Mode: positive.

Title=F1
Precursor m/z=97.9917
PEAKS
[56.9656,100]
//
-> Likely inorganic or metal-containing ion. A better scan would help confirm this. Retention 12.3 min. Collision energy 35.

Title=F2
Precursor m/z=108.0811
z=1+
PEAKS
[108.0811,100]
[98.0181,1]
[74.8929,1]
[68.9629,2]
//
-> Best ion formula, uncertain: C7H10N+. A better scan would help confirm this. Retention 12.3 min. Collision energy 35.

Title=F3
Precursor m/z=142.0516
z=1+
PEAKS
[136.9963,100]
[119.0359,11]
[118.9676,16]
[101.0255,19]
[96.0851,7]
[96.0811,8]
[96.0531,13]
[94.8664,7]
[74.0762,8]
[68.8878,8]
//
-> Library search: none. Formula: undetermined. Retention 12.3 min. Collision energy 35.

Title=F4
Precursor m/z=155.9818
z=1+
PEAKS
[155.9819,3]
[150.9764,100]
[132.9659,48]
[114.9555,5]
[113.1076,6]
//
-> Likely inorganic or metal-containing ion. Retention 12.3 min. Collision energy 35.

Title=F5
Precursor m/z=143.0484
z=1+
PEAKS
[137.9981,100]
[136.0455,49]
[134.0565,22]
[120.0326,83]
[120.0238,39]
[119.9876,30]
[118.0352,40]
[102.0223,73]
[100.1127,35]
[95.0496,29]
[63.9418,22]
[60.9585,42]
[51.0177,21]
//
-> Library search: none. Formula: undetermined. Fragments with one fitting formula: 95.0496 C6H7O+. Retention 12.3 min. Collision energy 35.

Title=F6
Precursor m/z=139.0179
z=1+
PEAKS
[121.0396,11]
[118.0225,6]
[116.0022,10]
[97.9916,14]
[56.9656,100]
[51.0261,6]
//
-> Likely calcium adduct ion: CaC4H7N2O+. Retention 12.3 min. Collision energy 35.

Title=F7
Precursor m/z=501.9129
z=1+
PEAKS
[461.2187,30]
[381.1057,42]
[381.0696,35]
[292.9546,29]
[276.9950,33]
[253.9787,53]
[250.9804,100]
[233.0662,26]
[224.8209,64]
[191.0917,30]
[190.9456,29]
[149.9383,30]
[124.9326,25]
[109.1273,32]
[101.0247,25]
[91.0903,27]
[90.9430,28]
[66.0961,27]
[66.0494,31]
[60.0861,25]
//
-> Likely inorganic or metal-containing ion. A better scan would help confirm this. Retention 12.3 min. Collision energy 35.

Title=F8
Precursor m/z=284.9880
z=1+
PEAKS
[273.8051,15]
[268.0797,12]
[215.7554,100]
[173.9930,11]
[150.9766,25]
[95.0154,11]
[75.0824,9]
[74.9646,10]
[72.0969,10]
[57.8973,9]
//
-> Likely inorganic or metal-containing ion. Retention 12.3 min. Collision energy 35.

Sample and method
Mass spectrometer: Q Exactive
Study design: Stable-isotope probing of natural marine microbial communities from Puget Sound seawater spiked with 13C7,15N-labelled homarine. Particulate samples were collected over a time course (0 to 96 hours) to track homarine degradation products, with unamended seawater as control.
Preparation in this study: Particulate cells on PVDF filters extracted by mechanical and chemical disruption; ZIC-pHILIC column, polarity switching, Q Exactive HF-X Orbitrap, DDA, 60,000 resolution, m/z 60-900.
Material: standard mix of compounds in water
Method: HILIC positive mode DDA
Run type: standard
This injection: chromatography: HILIC; SeQuant ZIC- pHILIC (150 x 2.1mm,5um)
Study: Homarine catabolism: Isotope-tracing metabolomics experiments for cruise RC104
